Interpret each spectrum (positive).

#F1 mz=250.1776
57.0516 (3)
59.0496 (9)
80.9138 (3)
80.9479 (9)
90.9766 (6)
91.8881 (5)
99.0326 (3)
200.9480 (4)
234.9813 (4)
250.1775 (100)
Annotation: Composition C13H25NNaO2+; not identified further. Another ion of the same compound would help confirm this. Observed at 266 s.

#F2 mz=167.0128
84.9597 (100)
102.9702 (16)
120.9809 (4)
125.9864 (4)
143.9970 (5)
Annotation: Reads as inorganic or metal-containing ion. Observed at 267 s.

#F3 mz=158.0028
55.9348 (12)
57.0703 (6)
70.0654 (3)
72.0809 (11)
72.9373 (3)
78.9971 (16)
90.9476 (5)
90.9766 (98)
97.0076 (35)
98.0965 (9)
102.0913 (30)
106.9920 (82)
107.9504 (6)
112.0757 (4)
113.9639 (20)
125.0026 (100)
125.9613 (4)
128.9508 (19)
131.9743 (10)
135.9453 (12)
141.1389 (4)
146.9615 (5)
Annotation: No confident match or formula. Observed at 258 s.

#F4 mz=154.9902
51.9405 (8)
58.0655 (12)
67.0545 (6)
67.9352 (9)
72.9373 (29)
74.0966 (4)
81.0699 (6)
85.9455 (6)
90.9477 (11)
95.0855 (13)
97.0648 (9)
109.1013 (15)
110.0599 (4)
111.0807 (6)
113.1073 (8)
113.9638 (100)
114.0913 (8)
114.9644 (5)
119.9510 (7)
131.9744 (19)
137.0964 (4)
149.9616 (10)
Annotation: Reads as iron adduct ion (FeC4H7N2O+). Observed at 272 s.

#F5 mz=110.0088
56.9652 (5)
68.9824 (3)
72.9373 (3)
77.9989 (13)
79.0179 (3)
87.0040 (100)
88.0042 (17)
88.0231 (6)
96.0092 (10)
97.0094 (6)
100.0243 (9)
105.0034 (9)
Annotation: Reads as magnesium adduct ion (MgC3H4NO2+). Observed at 275 s.

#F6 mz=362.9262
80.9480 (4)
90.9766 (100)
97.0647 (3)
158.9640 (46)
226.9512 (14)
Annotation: Reads as salt cluster ion (C5H5O10Na6+). Observed at 263 s.

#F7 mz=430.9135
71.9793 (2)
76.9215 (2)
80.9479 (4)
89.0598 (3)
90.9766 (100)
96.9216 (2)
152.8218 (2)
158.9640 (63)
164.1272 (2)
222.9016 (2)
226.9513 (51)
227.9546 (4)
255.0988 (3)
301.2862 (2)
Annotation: Reads as salt cluster ion (C6H6O12Na7+). Observed at 260 s.

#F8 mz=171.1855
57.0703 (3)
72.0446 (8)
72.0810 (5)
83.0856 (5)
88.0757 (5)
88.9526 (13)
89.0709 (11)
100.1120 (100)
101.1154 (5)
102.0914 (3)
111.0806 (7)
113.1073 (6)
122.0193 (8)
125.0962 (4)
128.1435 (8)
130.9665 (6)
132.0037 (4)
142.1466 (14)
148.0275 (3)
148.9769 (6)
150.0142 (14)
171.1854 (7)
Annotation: Likely formula C10H22N2 ([M+H]+, ion C10H23N2+). Observed at 270 s.
Annotated peaks: 72.0810: C4H10N+ loss of C6H13N; 83.0856: C6H11+ loss of C4H12N2; 100.1120: C6H14N+ loss of C4H9N; 113.1073: C6H13N2+ loss of C4H10; 128.1435: C8H18N+ loss of C2H5N; 171.1854: C10H23N2+ precursor

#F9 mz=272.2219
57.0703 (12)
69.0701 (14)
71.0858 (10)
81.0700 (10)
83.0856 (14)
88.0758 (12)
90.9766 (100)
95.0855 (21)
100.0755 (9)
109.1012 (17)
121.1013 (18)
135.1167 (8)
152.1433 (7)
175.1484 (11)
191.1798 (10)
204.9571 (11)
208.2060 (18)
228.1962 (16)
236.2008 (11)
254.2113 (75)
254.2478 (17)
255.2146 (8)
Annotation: Likely formula C15H29NO3 ([M+H]+, ion C15H30NO3+). Observed at 262 s.
Annotated peaks: 57.0703: C4H9+; 69.0701: C5H9+; 71.0858: C5H11+; 81.0700: C6H9+; 83.0856: C6H11+; 88.0758: C4H10NO+; 95.0855: C7H11+; 100.0755: C5H10NO+; 109.1012: C8H13+; 121.1013: C9H13+; 135.1167: C10H15+; 152.1433: C10H18N+; 175.1484: C13H19+ loss of C2H11NO3; 191.1798: C14H23+ loss of CH7NO3; 208.2060: C14H26N+ loss of CH2O2 + H2O; 228.1962: C13H26NO2+ loss of C2H4O; 236.2008: C15H26NO+ loss of 2 H2O; 254.2113: C15H28NO2+ loss of H2O

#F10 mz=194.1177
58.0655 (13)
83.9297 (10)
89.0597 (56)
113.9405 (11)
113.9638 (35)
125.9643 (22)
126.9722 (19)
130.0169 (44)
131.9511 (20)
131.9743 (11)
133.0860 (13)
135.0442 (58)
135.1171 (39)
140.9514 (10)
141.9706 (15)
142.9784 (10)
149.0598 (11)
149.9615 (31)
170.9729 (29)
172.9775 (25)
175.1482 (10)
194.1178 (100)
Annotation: Composition C11H16NO2+; not identified further. This scan alone may not settle the call. Observed at 255 s.

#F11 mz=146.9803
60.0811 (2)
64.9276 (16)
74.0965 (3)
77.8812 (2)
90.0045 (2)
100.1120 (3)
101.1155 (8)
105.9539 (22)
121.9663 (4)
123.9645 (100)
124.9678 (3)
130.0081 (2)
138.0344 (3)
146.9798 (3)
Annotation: Reads as inorganic or metal-containing ion. Observed at 257 s.

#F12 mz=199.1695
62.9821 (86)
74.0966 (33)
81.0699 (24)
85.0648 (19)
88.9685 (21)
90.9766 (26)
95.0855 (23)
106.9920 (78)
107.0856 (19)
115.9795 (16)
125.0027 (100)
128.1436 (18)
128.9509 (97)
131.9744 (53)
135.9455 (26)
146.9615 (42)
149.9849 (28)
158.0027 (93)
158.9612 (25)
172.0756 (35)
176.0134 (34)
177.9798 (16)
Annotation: Tentative composition C12H23O2+. This scan alone may not settle the call. Much of the strong signal is not assigned to this ion. Observed at 260 s.

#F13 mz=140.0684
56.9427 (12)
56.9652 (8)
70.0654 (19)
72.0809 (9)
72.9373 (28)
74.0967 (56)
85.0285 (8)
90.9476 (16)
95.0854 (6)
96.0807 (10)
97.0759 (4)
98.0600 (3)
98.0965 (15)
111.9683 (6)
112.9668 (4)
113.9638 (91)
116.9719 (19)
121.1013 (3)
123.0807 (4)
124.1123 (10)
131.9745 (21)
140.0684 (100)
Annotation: Small ions: 72.0809 C4H10N+, 70.0654 C4H8N+. Observed at 274 s.

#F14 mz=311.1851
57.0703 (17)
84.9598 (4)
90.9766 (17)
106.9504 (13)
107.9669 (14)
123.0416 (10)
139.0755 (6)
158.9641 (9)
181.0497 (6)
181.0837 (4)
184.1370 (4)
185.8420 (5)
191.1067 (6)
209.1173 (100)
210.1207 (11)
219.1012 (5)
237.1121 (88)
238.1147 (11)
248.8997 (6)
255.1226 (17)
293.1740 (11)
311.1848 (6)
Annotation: Likely formula C17H26O5 ([M+H]+, ion C17H27O5+). Observed at 273 s.
Annotated peaks: 57.0703: C4H9+; 139.0755: C8H11O2+; 181.0497: C9H9O4+; 191.1067: C12H15O2+; 209.1173: C12H17O3+; 237.1121: C13H17O4+ loss of C4H10O; 255.1226: C13H19O5+ loss of C4H8; 293.1740: C17H25O4+ loss of H2O; 311.1848: C17H27O5+ precursor

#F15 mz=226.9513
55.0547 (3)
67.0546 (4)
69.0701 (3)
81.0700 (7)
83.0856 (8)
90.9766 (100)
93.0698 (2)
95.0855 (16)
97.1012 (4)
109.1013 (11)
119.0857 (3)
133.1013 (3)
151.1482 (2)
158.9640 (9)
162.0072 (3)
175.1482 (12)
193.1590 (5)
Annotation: Reads as salt cluster ion (C3HO4F3Na3+). Observed at 259 s.

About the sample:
Instrument: Q Exactive
Study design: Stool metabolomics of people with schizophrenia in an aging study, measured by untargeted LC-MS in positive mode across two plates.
Run type: blank
Dataset: Schizophrenia and aging study
Tags: Metabolomics, Stool, LC/MS
MassIVE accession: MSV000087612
